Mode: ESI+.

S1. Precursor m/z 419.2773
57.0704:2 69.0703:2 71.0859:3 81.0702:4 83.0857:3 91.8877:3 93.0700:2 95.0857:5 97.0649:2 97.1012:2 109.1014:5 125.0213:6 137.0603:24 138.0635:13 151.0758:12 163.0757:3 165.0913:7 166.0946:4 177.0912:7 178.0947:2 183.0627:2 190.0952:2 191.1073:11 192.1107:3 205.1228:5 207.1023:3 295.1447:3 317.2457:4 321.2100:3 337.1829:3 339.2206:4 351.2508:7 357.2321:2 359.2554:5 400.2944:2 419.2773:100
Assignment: Tentative composition C23H40NaO5+. A better scan would help confirm this. (p = 0.76). Observed at 354 s.
Peak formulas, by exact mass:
  57.0704 C4H9+
  69.0703 C5H9+
  71.0859 C5H11+
  81.0702 C6H9+
  83.0857 C6H11+
  93.0700 C7H9+
  95.0857 C7H11+
  97.0649 C6H9O+
  97.1012 C7H13+
  109.1014 C8H13+
  125.0213 C4H6NaO3+
  137.0603 C8H9O2+
  151.0758 C9H11O2+
  163.0757 C10H11O2+
  165.0913 C10H13O2+
  177.0912 C11H13O2+
  183.0627 C7H12NaO4+
  191.1073 C12H15O2+
  205.1228 C13H17O2+
  207.1023 C12H15O3+
  317.2457 C19H34NaO2+
  351.2508 C19H36NaO4+ loss of C4H4O
  359.2554 C21H36NaO3+ loss of C2H4O2
  419.2773 C23H40NaO5+ precursor

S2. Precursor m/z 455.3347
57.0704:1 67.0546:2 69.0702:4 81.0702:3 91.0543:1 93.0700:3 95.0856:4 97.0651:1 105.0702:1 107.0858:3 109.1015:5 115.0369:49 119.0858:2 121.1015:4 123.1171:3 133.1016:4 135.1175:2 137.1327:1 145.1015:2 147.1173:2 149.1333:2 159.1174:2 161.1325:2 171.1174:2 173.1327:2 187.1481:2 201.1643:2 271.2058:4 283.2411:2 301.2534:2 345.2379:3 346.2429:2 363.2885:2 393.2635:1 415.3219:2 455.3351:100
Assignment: Ion C24H48NaO6+, likely [M+Na]+ of C24H48O6; structure open. Likely class: Fatty Acyls. A better scan would help confirm this. (p = 0.92). Observed at 355 s.
Peak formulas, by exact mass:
  67.0546 C5H7+
  69.0702 C5H9+
  81.0702 C6H9+
  93.0700 C7H9+
  95.0856 C7H11+
  107.0858 C8H11+
  109.1015 C8H13+
  115.0369 C3H8NaO3+
  121.1015 C9H13+
  123.1171 C9H15+
  133.1016 C10H13+
  135.1175 C10H15+
  145.1015 C11H13+
  147.1173 C11H15+
  159.1174 C12H15+
  161.1325 C12H17+
  301.2534 C21H33O+
  455.3351 C24H48NaO6+ precursor

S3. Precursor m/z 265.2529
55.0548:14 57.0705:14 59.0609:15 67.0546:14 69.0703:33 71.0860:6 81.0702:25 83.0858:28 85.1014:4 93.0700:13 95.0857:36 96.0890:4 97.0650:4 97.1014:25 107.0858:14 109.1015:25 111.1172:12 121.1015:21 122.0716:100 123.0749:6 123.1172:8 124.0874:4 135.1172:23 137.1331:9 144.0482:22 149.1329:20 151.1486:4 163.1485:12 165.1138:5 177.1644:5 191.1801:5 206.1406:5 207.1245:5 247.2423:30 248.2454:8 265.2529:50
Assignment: Ion formula C18H33O+; adduct and structure open. (p = 1.00). Observed at 356 s.
Peak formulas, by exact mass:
  55.0548 C4H7+
  57.0705 C4H9+
  67.0546 C5H7+
  69.0703 C5H9+
  71.0860 C5H11+
  81.0702 C6H9+
  83.0858 C6H11+
  93.0700 C7H9+
  95.0857 C7H11+
  97.0650 C6H9O+
  97.1014 C7H13+
  107.0858 C8H11+
  109.1015 C8H13+
  111.1172 C8H15+
  121.1015 C9H13+
  123.1172 C9H15+
  135.1172 C10H15+
  137.1331 C10H17+
  149.1329 C11H17+
  163.1485 C12H19+
  177.1644 C13H21+ loss of C5H12O
  191.1801 C14H23+ loss of C4H10O
  247.2423 C18H31+ loss of H2O
  265.2529 C18H33O+ precursor

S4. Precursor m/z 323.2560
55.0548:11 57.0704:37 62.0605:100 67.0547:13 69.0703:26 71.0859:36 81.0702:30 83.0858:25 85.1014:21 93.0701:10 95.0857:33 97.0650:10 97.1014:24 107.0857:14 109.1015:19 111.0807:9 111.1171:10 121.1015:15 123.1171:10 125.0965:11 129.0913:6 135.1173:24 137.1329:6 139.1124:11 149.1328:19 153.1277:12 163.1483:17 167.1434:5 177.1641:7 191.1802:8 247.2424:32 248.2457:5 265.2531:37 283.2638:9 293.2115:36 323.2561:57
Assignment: Ion C18H36NaO3+, likely [M+Na]+ of C18H36O3; structure open. This ion alone may not settle the call. (p = 0.92). Observed at 356 s.
Peak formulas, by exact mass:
  55.0548 C4H7+
  57.0704 C4H9+
  67.0547 C5H7+
  69.0703 C5H9+
  71.0859 C5H11+
  81.0702 C6H9+
  83.0858 C6H11+
  85.1014 C6H13+
  93.0701 C7H9+
  95.0857 C7H11+
  97.0650 C6H9O+
  97.1014 C7H13+
  107.0857 C8H11+
  109.1015 C8H13+
  111.0807 C7H11O+
  111.1171 C8H15+
  121.1015 C9H13+
  123.1171 C9H15+
  125.0965 C8H13O+
  129.0913 C7H13O2+
  135.1173 C10H15+
  137.1329 C10H17+
  139.1124 C9H15O+
  149.1328 C11H17+
  153.1277 C10H17O+
  163.1483 C12H19+
  167.1434 C11H19O+
  177.1641 C13H21+
  247.2424 C18H31+ loss of H5NaO3
  265.2531 C18H33O+ loss of H3NaO2
  283.2638 C18H35O2+ loss of HNaO
  323.2561 C18H36NaO3+ precursor

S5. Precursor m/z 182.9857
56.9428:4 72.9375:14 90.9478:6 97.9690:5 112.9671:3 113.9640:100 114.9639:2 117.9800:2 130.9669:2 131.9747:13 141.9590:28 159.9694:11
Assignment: Reads as inorganic or metal-containing ion. (p = 0.80). Observed at 358 s.

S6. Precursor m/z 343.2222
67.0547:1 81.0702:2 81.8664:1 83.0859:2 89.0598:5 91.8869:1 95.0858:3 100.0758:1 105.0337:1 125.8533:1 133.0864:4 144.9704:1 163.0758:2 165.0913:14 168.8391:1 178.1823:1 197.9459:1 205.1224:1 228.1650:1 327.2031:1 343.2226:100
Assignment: Formula candidates: C17H31N2O5+ 0.10. Low-mass fragments fit 133.0864 C6H13O3+, 100.0758 C5H10NO+, 95.0858 C7H11+, 89.0598 C4H9O2+, 83.0859 C6H11+, 81.0702 C6H9+, 67.0547 C5H7+. Commonly read as 133.0864 (polyethylene glycol unit), 89.0598 (polyethylene glycol unit), though other structures fit. Observed at 360 s.

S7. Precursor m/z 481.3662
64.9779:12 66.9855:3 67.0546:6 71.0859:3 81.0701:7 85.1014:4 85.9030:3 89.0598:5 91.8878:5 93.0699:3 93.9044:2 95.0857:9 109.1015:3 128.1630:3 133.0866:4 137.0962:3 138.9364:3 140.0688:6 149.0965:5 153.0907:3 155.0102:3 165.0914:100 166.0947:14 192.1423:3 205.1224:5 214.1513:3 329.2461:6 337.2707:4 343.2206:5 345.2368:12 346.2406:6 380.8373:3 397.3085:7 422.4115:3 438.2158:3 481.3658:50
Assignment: Tentative composition C30H50NaO3+. (p = 0.57). Observed at 362 s.
Possible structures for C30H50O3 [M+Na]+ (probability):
  CC(=O)C(C)CCCC(C)CCCC(C)CCCC1(C)CCc2c(C)c(O)c(C)c(C)c2O1 (0.23)
  CC(=O)Oc1c(C)c(C)c2c(c1C)CCC(CCCC(C)CCCC(C)CCCC(C)C)O2 (0.09)
  CC(=O)Oc1cc2c(c(C)c1C)OC(C)(CCCC(C)CCCC(C)CCCC(C)C)CC2 (0.07)
  Cc1c(C)c2c(c(C)c1O)CCC(C)(C(=O)CCCC(C)CCCC(C)CCCC(C)C)O2 (in silico) (0.03)
  something else (0.58)
Peak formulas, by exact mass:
  67.0546 C5H7+
  81.0701 C6H9+
  95.0857 C7H11+
  149.0965 C10H13O+
  165.0914 C10H13O2+
  205.1224 C13H17O2+
  329.2461 C20H34NaO2+
  397.3085 C25H42NaO2+ loss of C5H8O
  481.3658 C30H50NaO3+ precursor

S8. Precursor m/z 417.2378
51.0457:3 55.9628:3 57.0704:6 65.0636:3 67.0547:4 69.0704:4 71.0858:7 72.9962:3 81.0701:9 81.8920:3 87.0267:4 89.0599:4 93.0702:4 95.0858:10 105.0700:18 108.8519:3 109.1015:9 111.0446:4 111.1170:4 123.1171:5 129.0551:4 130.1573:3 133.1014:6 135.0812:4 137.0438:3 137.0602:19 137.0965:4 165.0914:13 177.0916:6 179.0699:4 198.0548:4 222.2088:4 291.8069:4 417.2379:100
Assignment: Formula candidates: C23H33N2O5+ 0.10. Low-mass fragments fit 137.0965 C9H13O+, 137.0602 C8H9O2+, 135.0812 C9H11O+, 133.1014 C10H13+, 129.0551 C6H9O3+, 123.1171 C9H15+, 111.1170 C8H15+, 111.0446 C6H7O2+, 109.1015 C8H13+, 105.0700 C8H9+, 95.0858 C7H11+, 93.0702 C7H9+, 89.0599 C4H9O2+, 81.0701 C6H9+, 71.0858 C5H11+, 69.0704 C5H9+, 67.0547 C5H7+, 57.0704 C4H9+. Commonly read as 89.0599 (polyethylene glycol unit), though other structures fit. Observed at 363 s.

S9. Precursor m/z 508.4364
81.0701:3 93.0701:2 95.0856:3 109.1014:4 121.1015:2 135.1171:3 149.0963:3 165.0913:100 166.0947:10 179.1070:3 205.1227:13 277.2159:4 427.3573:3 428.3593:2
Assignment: Tentative composition C31H58NO4+. A better scan would help confirm this. (p = 0.72). Observed at 364 s.
Peak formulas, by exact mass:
  109.1014 C8H13+
  165.0913 C10H13O2+
  205.1227 C13H17O2+

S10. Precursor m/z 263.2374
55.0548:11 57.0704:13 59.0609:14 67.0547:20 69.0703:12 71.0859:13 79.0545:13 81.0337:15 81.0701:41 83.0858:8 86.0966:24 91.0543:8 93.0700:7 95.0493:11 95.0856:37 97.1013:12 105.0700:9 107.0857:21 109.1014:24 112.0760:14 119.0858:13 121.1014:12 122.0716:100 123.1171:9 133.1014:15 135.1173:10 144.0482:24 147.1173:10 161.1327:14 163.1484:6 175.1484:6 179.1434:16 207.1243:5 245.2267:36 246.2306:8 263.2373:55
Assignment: Losses from the precursor: H2O to 245.2267. Low-mass fragments fit 163.1484 C12H19+, 161.1327 C12H17+, 147.1173 C11H15+, 135.1173 C10H15+, 133.1014 C10H13+, 123.1171 C9H15+, 121.1014 C9H13+, 119.0858 C9H11+, 109.1014 C8H13+, 107.0857 C8H11+, 105.0700 C8H9+, 97.1013 C7H13+, 95.0856 C7H11+, 95.0493 C6H7O+, 93.0700 C7H9+, 91.0543 C7H7+, 83.0858 C6H11+, 81.0701 C6H9+, 81.0337 C5H5O+, 79.0545 C6H7+, 71.0859 C5H11+, 69.0703 C5H9+, 67.0547 C5H7+, 59.0609 C2H7N2+, 57.0704 C4H9+, 55.0548 C4H7+. Observed at 365 s.

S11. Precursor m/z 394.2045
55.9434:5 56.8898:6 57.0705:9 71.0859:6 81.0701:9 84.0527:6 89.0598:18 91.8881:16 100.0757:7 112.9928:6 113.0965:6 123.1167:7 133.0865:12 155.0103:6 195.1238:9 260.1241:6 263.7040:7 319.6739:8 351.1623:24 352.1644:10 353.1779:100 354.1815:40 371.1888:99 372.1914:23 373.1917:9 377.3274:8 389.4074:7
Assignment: Low-mass fragments fit 133.0865 C6H13O3+, 123.1167 C9H15+, 113.0965 C7H13O+, 100.0757 C5H10NO+, 89.0598 C4H9O2+, 81.0701 C6H9+, 71.0859 C5H11+, 57.0705 C4H9+. Commonly read as 89.0598 (polyethylene glycol unit), though other structures fit. Observed at 366 s.

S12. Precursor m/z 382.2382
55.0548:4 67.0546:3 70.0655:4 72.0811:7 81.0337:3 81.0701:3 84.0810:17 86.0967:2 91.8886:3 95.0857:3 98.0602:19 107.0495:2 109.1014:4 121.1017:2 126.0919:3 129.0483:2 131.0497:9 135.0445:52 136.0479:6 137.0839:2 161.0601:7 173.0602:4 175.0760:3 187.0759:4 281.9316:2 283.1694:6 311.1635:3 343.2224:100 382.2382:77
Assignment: Ion C24H32NO3+, likely [M+H]+ of C24H31NO3; structure open. Observed at 366 s.

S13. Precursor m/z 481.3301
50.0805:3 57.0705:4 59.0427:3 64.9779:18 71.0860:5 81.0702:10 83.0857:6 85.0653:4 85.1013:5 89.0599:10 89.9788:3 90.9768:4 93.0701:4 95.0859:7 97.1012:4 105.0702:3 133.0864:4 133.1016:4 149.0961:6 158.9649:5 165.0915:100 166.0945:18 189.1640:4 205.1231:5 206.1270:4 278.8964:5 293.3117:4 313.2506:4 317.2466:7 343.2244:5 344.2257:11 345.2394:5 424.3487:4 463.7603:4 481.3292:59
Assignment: Low-mass fragments fit 165.0915 C10H13O2+, 149.0961 C10H13O+, 95.0859 C7H11+, 89.0599 C4H9O2+, 83.0857 C6H11+, 81.0702 C6H9+, 71.0860 C5H11+. Observed at 367 s.

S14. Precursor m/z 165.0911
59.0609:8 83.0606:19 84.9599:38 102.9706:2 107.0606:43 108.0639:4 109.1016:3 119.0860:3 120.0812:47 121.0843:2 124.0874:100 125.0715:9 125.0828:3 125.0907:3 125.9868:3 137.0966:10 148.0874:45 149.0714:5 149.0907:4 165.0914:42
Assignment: Low-mass fragments fit 148.0874 C8H10N3+, 137.0966 C9H13O+, 125.0715 C6H9N2O+, 124.0874 C6H10N3+, 120.0812 C8H10N+, 107.0606 C6H7N2+, 59.0609 C2H7N2+. Commonly read as 120.0812 (phenylalanine immonium), though other structures fit. Observed at 367 s.

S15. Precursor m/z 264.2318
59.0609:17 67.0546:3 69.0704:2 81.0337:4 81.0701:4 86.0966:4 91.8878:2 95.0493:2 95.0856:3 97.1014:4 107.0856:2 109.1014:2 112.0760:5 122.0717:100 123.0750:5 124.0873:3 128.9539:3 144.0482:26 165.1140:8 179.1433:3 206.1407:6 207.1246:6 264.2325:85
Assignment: Low-mass fragments fit 59.0609 C2H7N2+. Observed at 367 s.

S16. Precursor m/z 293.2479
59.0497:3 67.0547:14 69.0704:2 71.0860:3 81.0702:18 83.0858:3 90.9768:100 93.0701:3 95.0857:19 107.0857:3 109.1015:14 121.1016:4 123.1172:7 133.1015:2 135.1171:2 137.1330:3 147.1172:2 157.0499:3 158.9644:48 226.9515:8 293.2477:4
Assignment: Ion formula C19H33O2+; adduct and structure open. Some main peaks are unassigned, so the spectrum may be mixed. Observed at 367 s.

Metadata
Organism: Homo sapiens
Mass spectrometer: Q Exactive
Method: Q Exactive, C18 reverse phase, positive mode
Material form: lyophilized
Extract: methanol-water (1:1)
Material: feces
Treatment: vegan diet
Title: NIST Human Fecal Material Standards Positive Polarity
